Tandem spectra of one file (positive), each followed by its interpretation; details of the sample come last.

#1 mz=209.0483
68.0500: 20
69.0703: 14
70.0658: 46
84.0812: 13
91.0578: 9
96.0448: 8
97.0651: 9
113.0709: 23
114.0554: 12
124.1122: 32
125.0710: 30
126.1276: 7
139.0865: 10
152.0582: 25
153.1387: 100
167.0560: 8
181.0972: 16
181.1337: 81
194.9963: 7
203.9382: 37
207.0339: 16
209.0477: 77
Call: Likely siloxane background ion. This scan alone may not settle the call. Eluted at 8.9 min.

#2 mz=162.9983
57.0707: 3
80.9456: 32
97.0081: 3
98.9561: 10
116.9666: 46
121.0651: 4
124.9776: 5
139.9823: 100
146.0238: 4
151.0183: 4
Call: Likely inorganic or metal-containing ion. Eluted at 8.9 min.

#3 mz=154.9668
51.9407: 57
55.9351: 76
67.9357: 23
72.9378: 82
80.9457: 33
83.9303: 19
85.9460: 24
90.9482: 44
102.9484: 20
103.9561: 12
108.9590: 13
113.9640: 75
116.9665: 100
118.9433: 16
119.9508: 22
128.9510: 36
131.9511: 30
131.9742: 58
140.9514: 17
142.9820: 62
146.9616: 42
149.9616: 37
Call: Likely inorganic or metal-containing ion. Eluted at 8.9 min.

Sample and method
Organism: Bacillus subtilis
Study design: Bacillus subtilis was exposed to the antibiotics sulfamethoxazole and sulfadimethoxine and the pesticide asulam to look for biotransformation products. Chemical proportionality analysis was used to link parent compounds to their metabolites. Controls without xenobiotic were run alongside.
Treatment: sulfadimethoxine
Study: ChemProp2-Xenobiotic Metabolism
Keywords: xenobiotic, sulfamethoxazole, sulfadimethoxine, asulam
